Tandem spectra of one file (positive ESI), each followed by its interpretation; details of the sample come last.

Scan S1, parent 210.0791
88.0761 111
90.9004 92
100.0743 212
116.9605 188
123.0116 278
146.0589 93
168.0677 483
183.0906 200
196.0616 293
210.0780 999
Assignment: Ion formula C7H16NO4S+; adduct and structure open. A better scan would help confirm this. Eluted at 32 s.

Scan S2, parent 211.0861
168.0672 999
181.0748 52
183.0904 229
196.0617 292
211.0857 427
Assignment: [M+H]+ of C13H10N2O, probably Pyocyanin, C[n+]1c2ccccc2nc2c([O-])cccc21. Class: Diazanaphthalenes. Estimated probability 0.89. Eluted at 64 s.
Peak assignments: 168.0672 = C11H8N2+•; 181.0748 = C12H9N2+ (CH2O lost); 183.0904 = C12H11N2+ (CO lost); 196.0617 = C12H8N2O+•; 211.0857 = precursor
Possible structures for C13H10N2O [M+H]+ (probability): Pyocyanin, C[n+]1c2ccccc2nc2c([O-])cccc21 89%; none of these 11%

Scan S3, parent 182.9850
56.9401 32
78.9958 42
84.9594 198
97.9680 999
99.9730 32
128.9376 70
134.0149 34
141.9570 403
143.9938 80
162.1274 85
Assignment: Likely inorganic or metal-containing ion. Estimated probability 0.80. Eluted at 83 s.

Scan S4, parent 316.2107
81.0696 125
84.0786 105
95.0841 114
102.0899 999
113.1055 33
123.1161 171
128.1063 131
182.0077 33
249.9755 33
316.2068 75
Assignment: Ion formula C16H30NO5+; adduct and structure open. A better scan would help confirm this. Eluted at 127 s.

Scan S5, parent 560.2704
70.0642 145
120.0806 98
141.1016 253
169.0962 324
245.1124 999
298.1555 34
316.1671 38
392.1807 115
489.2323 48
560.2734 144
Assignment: Likely CC(N)C(=O)N1CCCC1C(=O)NC(Cc1ccccc1)C(=O)N1CCCC1C(=O)NC(CCC(=O)O)C(=O)O or a close isomer (C27H37N5O8, [M+H]+). Class: Polypeptides. Estimated probability 0.75. Eluted at 152 s.
Peak assignments: 70.0642 = C4H8N+; 120.0806 = C8H10N+; 141.1016 = C7H13N2O+; 169.0962 = C8H13N2O2+; 245.1124 = C10H17N2O5+; 392.1807 = C19H26N3O6+; 489.2323 = C24H33N4O7+ (C3H5NO lost); 560.2734 = precursor
Possible structures for C27H37N5O8 [M+H]+ (probability): CC(N)C(=O)N1CCCC1C(=O)NC(Cc1ccccc1)C(=O)N1CCCC1C(=O)NC(CCC(=O)O)C(=O)O 75%; none of these 25%

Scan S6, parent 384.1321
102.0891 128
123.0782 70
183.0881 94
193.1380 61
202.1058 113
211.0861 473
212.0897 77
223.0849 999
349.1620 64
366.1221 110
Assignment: Neutral losses: H2O to 366.1221. Eluted at 204 s.

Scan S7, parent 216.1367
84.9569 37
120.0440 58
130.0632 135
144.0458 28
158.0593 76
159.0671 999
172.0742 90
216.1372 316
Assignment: [M+H]+ of C14H17NO; best candidate, uncertain: Pseudane V, CCCCCc1cc(=O)c2ccccc2[nH]1. Class: Quinolines and derivatives. Estimated probability 0.53. Eluted at 241 s.
Peak assignments: 120.0440 = C7H6NO+ (C7H12 lost); 158.0593 = C10H8NO+ (C4H10 lost); 159.0671 = C10H9NO+•; 172.0742 = C11H10NO+ (C3H8 lost); 216.1372 = precursor
Possible structures for C14H17NO [M+H]+ (probability): Pseudane V, CCCCCc1cc(=O)c2ccccc2[nH]1 53%; 2-isopentylquinoline-4-one, CC(C)CCc1cc(=O)c2ccccc2[nH]1 10%; none of these 37%

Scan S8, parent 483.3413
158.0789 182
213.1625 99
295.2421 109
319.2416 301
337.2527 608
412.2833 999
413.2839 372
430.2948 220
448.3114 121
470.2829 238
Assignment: Ion C26H47N2O6+, likely [M+NH4]+ of C26H43NO6; structure open. Class: Steroids and steroid derivatives. Estimated probability 0.81. Eluted at 277 s.
Peak assignments: 213.1625 = C16H21+; 319.2416 = C24H31+; 337.2527 = C24H33O+; 412.2833 = C26H38NO3+ (H9NO3 lost); 430.2948 = C26H40NO4+ (2 H2O + NH3 lost)
Possible structures for C26H43NO6 [M+NH4]+ (probability): CC(CCC(=O)O)C1CCC2C3C(O)CC4CC(OC(=O)CN)CCC4(C)C3CC(O)C12C 4%; glycohyocholic acid, CC(CCC(=O)NCC(=O)O)C1CCC2C3C(O)C(O)C4CC(O)CCC4(C)C3CCC12C 4%; CC(CCC(=O)NCC(=O)O)C1CCC2C3CC(O)C4CC(O)CCC4(C)C3CC(O)C12C 4%; CC(CCC(=O)NCC(=O)O)C1CCC2C3CC(O)C4C(O)CCCC4(C)C3CC(O)C12C 3%; CC(CCC(=O)NCC(=O)O)C1CCC2C3(O)CCC4CC(O)CCC4(C)C3CC(O)C12C 3%; none of these 82%

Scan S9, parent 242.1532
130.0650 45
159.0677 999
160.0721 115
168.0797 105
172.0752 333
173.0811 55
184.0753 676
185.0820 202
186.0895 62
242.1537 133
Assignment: Formula candidates: C16H20NO+, score 0.96. The first would be C16H19NO as [M+H]+. Under C16H20NO+: main product ions: 184.0753 C12H10NO+, 172.0752 C11H10NO+, 168.0797 C12H10N+, 130.0650 C9H8N+. Eluted at 303 s.

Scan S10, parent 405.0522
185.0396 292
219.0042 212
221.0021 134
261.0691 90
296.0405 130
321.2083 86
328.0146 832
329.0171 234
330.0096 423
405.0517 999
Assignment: Ion C24H18ClS2+, likely [M]+ of C24H18ClS2; structure open. Eluted at 328 s.

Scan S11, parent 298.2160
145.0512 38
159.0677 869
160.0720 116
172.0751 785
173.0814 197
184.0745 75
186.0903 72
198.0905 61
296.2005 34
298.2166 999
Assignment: [M+H]+ of C20H27NO; a weak lead is CCCCCCCCC=CCc1cc(=O)c2ccccc2[nH]1 or something close to it. Class: Quinolines and derivatives. Estimated probability 0.53. Eluted at 383 s.
Peak assignments: 159.0677 = C10H9NO+•; 172.0751 = C11H10NO+; 184.0745 = C12H10NO+; 186.0903 = C12H12NO+; 198.0905 = C13H12NO+; 298.2166 = precursor
Possible structures for C20H27NO [M+H]+ (probability): CCCCCCCCC=CCc1cc(=O)c2ccccc2[nH]1 53%; 2-[(E)-dec-1-enyl]-1-methylquinolin-4-one, CCCCCCCCC=Cc1cc(=O)c2ccccc2n1C 6%; 2-octyl-1-prop-1-enylquinolin-4-one, CC=Cn1c(CCCCCCCC)cc(=O)c2ccccc21 4%; none of these 37%

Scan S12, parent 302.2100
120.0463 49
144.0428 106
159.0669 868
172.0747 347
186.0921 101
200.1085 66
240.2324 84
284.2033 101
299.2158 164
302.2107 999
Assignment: Tentative composition C19H28NO2+. This ion alone may not settle the call. Estimated probability 0.57. Eluted at 388 s.
Peak assignments: 159.0669 = C10H9NO+•; 172.0747 = C11H10NO+; 302.2107 = precursor

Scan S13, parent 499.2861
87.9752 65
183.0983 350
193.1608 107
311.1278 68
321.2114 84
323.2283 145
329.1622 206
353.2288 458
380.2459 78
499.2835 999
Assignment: Ion formula C24H44NaO9+; adduct and structure open. A better scan would help confirm this. Eluted at 392 s.

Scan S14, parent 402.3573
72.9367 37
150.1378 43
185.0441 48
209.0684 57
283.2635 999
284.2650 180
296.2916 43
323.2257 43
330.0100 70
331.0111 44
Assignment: [M]+ of C23H48NO4; a weak lead is 2-hexadecanoyloxyethyl-bis(2-hydroxyethyl)-methylazanium, CCCCCCCCCCCCCCCC(=O)OCC[N+](C)(CCO)CCO or something close to it. A better scan would help confirm this. Estimated probability 0.64. Eluted at 400 s.
Peak assignments: 283.2635 = C18H35O2+
Possible structures (probability): 2-hexadecanoyloxyethyl-bis(2-hydroxyethyl)-methylazanium, CCCCCCCCCCCCCCCC(=O)OCC[N+](C)(CCO)CCO as [M]+ 64%; 2-[2-[2-(methylamino)ethoxy]ethoxy]ethyl hexadecanoate, CCCCCCCCCCCCCCCC(=O)OCCOCCOCCNC as [M+H]+ 3%; none of these 33%

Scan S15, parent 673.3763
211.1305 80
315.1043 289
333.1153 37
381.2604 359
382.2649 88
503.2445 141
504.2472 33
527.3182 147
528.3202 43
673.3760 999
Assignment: [M+Na]+ of C32H58O13; a weak lead is Rha-Rha-C10-C10, CCCCCCCC(CC(=O)O)OC(=O)CC(CCCCCCC)OC1OC(C)C(O)C(O)C1OC1OC(C)C(O)C(O)C1O or something close to it. Estimated probability 0.67. Eluted at 403 s.
Peak assignments: 211.1305 = C10H20NaO3+; 315.1043 = C12H20NaO8+; 527.3182 = C26H48NaO9+; 673.3760 = precursor
Possible structures for C32H58O13 [M+Na]+ (probability): Rha-Rha-C10-C10, CCCCCCCC(CC(=O)O)OC(=O)CC(CCCCCCC)OC1OC(C)C(O)C(O)C1OC1OC(C)C(O)C(O)C1O 67%; CCCCCCCC(CC(=O)O)OC(=O)CC(CCCCCCC)OC1OC(C)C(O)C(OC2OC(C)C(O)C(O)C2O)C1O 6%; CCCCCCCC(CC(=O)O)OC(=O)CC(CCCCCCC)OC1(OC2OC(C)C(O)C(O)C2O)COC(C)C(O)C1O 5%; CCCCCC(C)C(CC(=O)O)OC(=O)CC(OC1OC(C)C(O)C(O)C1OC1OC(C)C(O)C(O)C1O)C(C)CCCCC 4%; none of these 18%

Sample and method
Sample origin: Pseudomonas aeruginosa
Instrument: impact
Study design: Pseudomonas aeruginosa PAO1 was grown statically for 72 h in synthetic cystic fibrosis sputum medium (SCFM1) with or without 0.5% porcine gastric mucin. The study asks how mucin changes secondary metabolite production, including siderophores. Uninoculated medium controls and standard mixes were also run.
Preparation in this study: Cultures extracted with 1:1 ethyl acetate/methanol, dried, resuspended in methanol with glycocholic acid, diluted 10-fold. Bruker Maxis II qTOF, Agilent UPLC, Kinetex C18, 9 min water-acetonitrile gradient with 0.1% formic acid, positive mode data-dependent MS/MS.
Strain: PAO1
Medium: SCFM1
Time: 72 h
Dataset: Porcine Gastric Mucin Impacts Pseudomonas aeruginosa Chemotype
